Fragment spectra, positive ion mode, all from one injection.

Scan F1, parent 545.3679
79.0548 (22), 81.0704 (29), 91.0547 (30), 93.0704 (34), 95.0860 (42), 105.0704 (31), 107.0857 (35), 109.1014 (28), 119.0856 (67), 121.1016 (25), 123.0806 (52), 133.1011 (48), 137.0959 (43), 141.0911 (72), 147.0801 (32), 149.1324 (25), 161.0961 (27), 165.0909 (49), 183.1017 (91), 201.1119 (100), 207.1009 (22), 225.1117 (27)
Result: Candidate ion formulas, none certain: C29H53O9+ (score 0.84, explains 100%). The first would be C29H52O9 as [M+H]+. Assuming C29H53O9+: main product ions: 225.1117 C12H17O4+, 201.1119 C10H17O4+, 183.1017 C10H15O3+, 165.0909 C10H13O2+, 161.0961 C11H13O+, 149.1324 C11H17+, 147.0801 C10H11O+, 141.0911 C8H13O2+, 137.0959 C9H13O+, 123.0806 C8H11O+, 119.0856 C9H11+, 109.1014 C8H13+, 107.0857 C8H11+, 105.0704 C8H9+, 95.0860 C7H11+, 93.0704 C7H9+, 91.0547 C7H7+, 81.0704 C6H9+, 79.0548 C6H7+. tR 8.6 min.

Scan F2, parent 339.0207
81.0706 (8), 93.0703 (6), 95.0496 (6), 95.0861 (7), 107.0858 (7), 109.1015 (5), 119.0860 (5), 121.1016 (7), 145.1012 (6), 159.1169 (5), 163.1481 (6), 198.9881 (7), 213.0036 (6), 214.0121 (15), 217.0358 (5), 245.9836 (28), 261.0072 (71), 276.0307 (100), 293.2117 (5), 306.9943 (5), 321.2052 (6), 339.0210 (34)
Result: Small ions: 119.0860 C9H11+, 109.1015 C8H13+, 107.0858 C8H11+, 95.0861 C7H11+, 95.0496 C6H7O+, 93.0703 C7H9+, 81.0706 C6H9+. tR 8.6 min.

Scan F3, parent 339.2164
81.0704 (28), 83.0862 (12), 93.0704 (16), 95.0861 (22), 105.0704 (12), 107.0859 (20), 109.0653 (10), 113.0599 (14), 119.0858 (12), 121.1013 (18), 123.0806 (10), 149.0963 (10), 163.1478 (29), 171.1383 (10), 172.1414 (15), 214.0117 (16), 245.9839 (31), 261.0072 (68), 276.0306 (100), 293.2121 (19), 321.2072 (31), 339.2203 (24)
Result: Ion formula C19H31O5+; adduct and structure open. tR 8.6 min.
Candidates for C19H30O5 [M+H]+, with the chance of each: Shiromodiol diacetate, CC(=O)OC1CC(C)=CCCC2(C)OC2C(OC(C)=O)C1C(C)C (10%); not listed (90%)
Peaks: 339.2203 C19H31O5+ precursor; 321.2072 C19H29O4+ (H2O lost); 293.2121 C18H29O3+ (CH2O2 lost); 171.1383 C10H19O2+; 163.1478 C12H19+; 149.0963 C10H13O+; 123.0806 C8H11O+; 119.0858 C9H11+; 113.0599 C6H9O2+; 109.0653 C7H9O+; 107.0859 C8H11+; 105.0704 C8H9+; 95.0861 C7H11+; 93.0704 C7H9+; 83.0862 C6H11+; 81.0704 C6H9+

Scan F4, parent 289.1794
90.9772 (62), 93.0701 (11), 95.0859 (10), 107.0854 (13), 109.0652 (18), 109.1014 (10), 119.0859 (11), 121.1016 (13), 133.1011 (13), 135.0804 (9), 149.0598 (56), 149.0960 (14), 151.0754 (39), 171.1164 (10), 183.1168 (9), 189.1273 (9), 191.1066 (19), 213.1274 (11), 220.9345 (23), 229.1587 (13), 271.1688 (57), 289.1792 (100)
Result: Ion formula C18H25O3+; adduct and structure open. tR 8.9 min.
Candidates for C18H24O3 [M+H]+, with the chance of each: CC(C=CC1(O)C(C)=C(C2CC2)C(=O)CC1(C)C)=CC=O (7%); Hynapene B, CC1=C(C=CC=CC(=O)O)C2C(C)CC(C)CC2CC1=O (4%); not listed (89%)
Peaks: 289.1792 C18H25O3+ precursor; 271.1688 C18H23O2+ (H2O lost); 229.1587 C16H21O+ (C2H4O2 lost); 213.1274 C15H17O+ (C3H8O2 lost); 191.1066 C12H15O2+ (C6H10O lost); 189.1273 C13H17O+; 183.1168 C14H15+; 171.1164 C13H15+; 151.0754 C9H11O2+; 149.0960 C10H13O+; 149.0598 C9H9O2+; 119.0859 C9H11+; 109.1014 C8H13+; 109.0652 C7H9O+; 107.0854 C8H11+; 95.0859 C7H11+; 93.0701 C7H9+

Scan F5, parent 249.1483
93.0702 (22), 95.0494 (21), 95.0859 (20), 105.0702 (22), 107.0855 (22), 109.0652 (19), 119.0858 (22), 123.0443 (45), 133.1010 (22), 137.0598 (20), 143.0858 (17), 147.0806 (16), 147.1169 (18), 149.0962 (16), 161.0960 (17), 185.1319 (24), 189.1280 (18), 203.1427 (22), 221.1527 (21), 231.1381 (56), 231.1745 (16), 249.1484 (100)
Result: C15H21O3+; most likely C15H20O3 as [M+H]+. No structure assigned. tR 9.1 min.
Peaks: 249.1484 C15H21O3+ precursor; 231.1381 C15H19O2+ (H2O lost); 203.1427 C14H19O+ (CH2O2 lost); 189.1280 C13H17O+ (C2H4O2 lost); 185.1319 C14H17+ (CH2O2 + H2O lost); 161.0960 C11H13O+ (C4H8O2 lost); 149.0962 C10H13O+; 147.1169 C11H15+; 147.0806 C10H11O+; 143.0858 C11H11+; 137.0598 C8H9O2+; 123.0443 C7H7O2+; 119.0858 C9H11+; 109.0652 C7H9O+; 107.0855 C8H11+; 105.0702 C8H9+; 95.0859 C7H11+; 95.0494 C6H7O+; 93.0702 C7H9+

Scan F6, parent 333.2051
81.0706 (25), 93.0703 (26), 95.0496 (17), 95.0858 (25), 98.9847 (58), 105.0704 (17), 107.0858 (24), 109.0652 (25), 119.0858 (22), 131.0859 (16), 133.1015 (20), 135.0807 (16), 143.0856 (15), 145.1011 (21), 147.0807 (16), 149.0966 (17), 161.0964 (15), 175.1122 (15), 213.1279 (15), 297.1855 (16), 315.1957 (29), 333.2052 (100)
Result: Ion formula C20H29O4+; adduct and structure open. tR 9.2 min.
Peaks: 333.2052 C20H29O4+ precursor; 315.1957 C20H27O3+ (H2O lost); 297.1855 C20H25O2+ (2 H2O lost); 213.1279 C15H17O+; 175.1122 C12H15O+; 161.0964 C11H13O+; 149.0966 C10H13O+; 147.0807 C10H11O+; 143.0856 C11H11+; 119.0858 C9H11+; 109.0652 C7H9O+; 107.0858 C8H11+; 105.0704 C8H9+; 95.0858 C7H11+; 95.0496 C6H7O+; 93.0703 C7H9+; 81.0706 C6H9+

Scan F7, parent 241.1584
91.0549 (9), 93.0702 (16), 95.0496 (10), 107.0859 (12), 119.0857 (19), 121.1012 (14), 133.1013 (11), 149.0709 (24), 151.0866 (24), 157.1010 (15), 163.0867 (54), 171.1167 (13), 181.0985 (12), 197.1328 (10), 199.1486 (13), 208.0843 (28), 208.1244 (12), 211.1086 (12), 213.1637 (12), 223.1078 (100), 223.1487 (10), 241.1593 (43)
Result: Ion formula probably C17H21O+. Possibly formed in the source. Much of the strong signal is not assigned to this ion. tR 9.3 min.

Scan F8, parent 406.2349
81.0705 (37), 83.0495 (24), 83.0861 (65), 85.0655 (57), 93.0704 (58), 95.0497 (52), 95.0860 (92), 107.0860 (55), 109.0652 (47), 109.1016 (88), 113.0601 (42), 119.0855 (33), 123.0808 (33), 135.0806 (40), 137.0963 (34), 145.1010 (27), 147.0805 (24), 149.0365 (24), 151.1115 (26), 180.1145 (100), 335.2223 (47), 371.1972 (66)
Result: Ion formula probably C20H37ClNO5+. Another ion of the same compound would help confirm this. tR 9.3 min.
Peaks: 180.1145 C8H19ClNO+; 151.1115 C10H15O+; 149.0365 C6H10ClO2+; 147.0805 C10H11O+; 137.0963 C9H13O+; 123.0808 C8H11O+; 119.0855 C9H11+; 113.0601 C6H9O2+; 109.1016 C8H13+; 109.0652 C7H9O+; 107.0860 C8H11+; 95.0860 C7H11+; 95.0497 C6H7O+; 93.0704 C7H9+; 85.0655 C5H9O+; 83.0861 C6H11+; 83.0495 C5H7O+; 81.0705 C6H9+

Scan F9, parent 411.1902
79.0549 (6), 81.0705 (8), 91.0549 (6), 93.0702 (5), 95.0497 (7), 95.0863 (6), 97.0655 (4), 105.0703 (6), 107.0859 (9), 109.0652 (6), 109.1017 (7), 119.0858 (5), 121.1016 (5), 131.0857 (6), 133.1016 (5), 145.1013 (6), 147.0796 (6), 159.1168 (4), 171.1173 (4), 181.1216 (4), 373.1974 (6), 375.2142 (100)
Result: C20H33ClNaO5+; most likely C20H33ClO5 as [M+Na]+. No structure assigned. tR 9.3 min.
Peaks: 375.2142 C20H32NaO5+ (HCl lost); 181.1216 C11H17O2+; 171.1173 C13H15+; 159.1168 C12H15+; 119.0858 C9H11+; 109.1017 C8H13+; 109.0652 C7H9O+; 107.0859 C8H11+; 105.0703 C8H9+; 97.0655 C6H9O+; 95.0863 C7H11+; 95.0497 C6H7O+; 93.0702 C7H9+; 91.0549 C7H7+; 81.0705 C6H9+; 79.0549 C6H7+

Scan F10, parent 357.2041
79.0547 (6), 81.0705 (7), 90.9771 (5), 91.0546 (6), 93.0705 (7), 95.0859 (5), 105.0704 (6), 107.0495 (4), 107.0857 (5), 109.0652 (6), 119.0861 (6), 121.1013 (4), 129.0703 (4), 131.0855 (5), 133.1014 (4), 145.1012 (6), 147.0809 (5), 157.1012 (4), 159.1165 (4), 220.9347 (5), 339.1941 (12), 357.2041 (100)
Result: Candidate ion formulas, none certain: C15H34O7P+ (score 0.18, explains 91%). Neutral losses: H2O to 339.1941. Small ions: 159.1165 C12H15+, 157.1012 C12H13+, 129.0703 C10H9+, 119.0861 C9H11+, 109.0652 C7H9O+, 107.0857 C8H11+, 107.0495 C7H7O+, 105.0704 C8H9+, 95.0859 C7H11+, 93.0705 C7H9+, 91.0546 C7H7+, 81.0705 C6H9+, 79.0547 C6H7+. tR 9.3 min.

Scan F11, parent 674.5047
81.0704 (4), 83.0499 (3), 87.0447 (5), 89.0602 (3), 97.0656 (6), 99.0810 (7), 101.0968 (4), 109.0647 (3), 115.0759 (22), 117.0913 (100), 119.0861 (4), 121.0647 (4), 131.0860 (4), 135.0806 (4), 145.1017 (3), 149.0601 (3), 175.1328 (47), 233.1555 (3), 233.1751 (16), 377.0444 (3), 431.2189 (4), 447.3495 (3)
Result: [M+NH4]+ of C33H68O12; best candidate, uncertain: PPG (11), CC(O)COC(C)COC(C)COC(C)COC(C)COC(C)COC(C)COC(C)COC(C)COC(C)COC(C)CO. Class: Organooxygen compounds. tR 9.5 min.
Candidates for C33H68O12 [M+NH4]+, with the chance of each: PPG (11), CC(O)COC(C)COC(C)COC(C)COC(C)COC(C)COC(C)COC(C)COC(C)COC(C)COC(C)CO (69%); not listed (31%)
Peaks: 233.1751 C12H25O4+; 175.1328 C9H19O3+; 121.0647 C8H9O+; 117.0913 C6H13O2+; 115.0759 C6H11O2+; 99.0810 C6H11O+; 97.0656 C6H9O+; 87.0447 C4H7O2+

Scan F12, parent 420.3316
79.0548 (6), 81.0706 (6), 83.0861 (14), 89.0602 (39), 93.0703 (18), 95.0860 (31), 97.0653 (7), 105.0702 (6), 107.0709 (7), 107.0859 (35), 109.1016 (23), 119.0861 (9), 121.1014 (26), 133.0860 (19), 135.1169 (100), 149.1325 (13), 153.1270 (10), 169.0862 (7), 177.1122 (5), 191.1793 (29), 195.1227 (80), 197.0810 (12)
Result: C22H46NO6+; most likely C22H42O6 as [M+NH4]+. No structure assigned. tR 9.6 min.
Peaks: 197.0810 C10H13O4+; 195.1227 C8H19O5+; 191.1793 C14H23+; 169.0862 C9H13O3+; 153.1270 C10H17O+; 149.1325 C11H17+; 135.1169 C10H15+; 119.0861 C9H11+; 109.1016 C8H13+; 107.0859 C8H11+; 107.0709 C4H11O3+; 105.0702 C8H9+; 97.0653 C6H9O+; 95.0860 C7H11+; 93.0703 C7H9+; 83.0861 C6H11+; 81.0706 C6H9+; 79.0548 C6H7+

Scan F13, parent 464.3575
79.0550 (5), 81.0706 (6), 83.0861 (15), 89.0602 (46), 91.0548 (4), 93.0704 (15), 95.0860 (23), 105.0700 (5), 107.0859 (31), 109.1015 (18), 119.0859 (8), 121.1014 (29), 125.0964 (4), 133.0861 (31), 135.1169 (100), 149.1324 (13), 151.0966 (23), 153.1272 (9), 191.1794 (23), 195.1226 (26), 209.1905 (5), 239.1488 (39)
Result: C24H50NO7+; most likely C24H46O7 as [M+NH4]+. No structure assigned. tR 9.6 min.
Peaks: 239.1488 C10H23O6+; 209.1905 C14H25O+; 195.1226 C8H19O5+; 191.1794 C14H23+; 153.1272 C10H17O+; 151.0966 C6H15O4+; 149.1324 C11H17+; 135.1169 C10H15+; 125.0964 C8H13O+; 119.0859 C9H11+; 109.1015 C8H13+; 107.0859 C8H11+; 105.0700 C8H9+; 95.0860 C7H11+; 93.0704 C7H9+; 91.0548 C7H7+; 83.0861 C6H11+; 81.0706 C6H9+; 79.0550 C6H7+

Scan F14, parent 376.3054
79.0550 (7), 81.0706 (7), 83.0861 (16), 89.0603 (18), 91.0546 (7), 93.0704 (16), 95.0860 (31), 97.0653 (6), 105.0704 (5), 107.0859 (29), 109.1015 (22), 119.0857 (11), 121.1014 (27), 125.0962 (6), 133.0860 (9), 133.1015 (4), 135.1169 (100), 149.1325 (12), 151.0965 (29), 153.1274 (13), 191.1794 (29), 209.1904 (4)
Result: C20H42NO5+; most likely C20H38O5 as [M+NH4]+. No structure assigned. tR 9.7 min.
Peaks: 191.1794 C14H23+; 153.1274 C10H17O+; 151.0965 C6H15O4+; 149.1325 C11H17+; 135.1169 C10H15+; 125.0962 C8H13O+; 119.0857 C9H11+; 109.1015 C8H13+; 107.0859 C8H11+; 105.0704 C8H9+; 97.0653 C6H9O+; 95.0860 C7H11+; 93.0704 C7H9+; 91.0546 C7H7+; 83.0861 C6H11+; 81.0706 C6H9+; 79.0550 C6H7+

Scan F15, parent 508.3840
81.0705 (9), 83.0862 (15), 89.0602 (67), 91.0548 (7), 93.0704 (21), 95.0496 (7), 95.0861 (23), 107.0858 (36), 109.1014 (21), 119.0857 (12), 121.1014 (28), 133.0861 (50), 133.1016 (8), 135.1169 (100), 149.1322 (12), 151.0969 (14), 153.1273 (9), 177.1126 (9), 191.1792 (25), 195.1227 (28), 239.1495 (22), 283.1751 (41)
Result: C26H54NO8+; most likely C26H50O8 as [M+NH4]+. No structure assigned. tR 9.7 min.
Peaks: 283.1751 C12H27O7+; 239.1495 C10H23O6+; 195.1227 C8H19O5+; 191.1792 C14H23+; 177.1126 C8H17O4+; 153.1273 C10H17O+; 151.0969 C6H15O4+; 149.1322 C11H17+; 135.1169 C10H15+; 119.0857 C9H11+; 109.1014 C8H13+; 107.0858 C8H11+; 95.0861 C7H11+; 95.0496 C6H7O+; 93.0704 C7H9+; 91.0548 C7H7+; 89.0602 C4H9O2+; 83.0862 C6H11+; 81.0705 C6H9+

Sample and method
Source given for the study: environmental samples
Instrument: Q Exactive
Study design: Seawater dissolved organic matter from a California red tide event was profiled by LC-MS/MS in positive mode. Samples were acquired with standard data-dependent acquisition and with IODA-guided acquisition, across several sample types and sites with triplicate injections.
Method: IODA acquisition, positive mode
Material: seawater dissolved organic matter
Title: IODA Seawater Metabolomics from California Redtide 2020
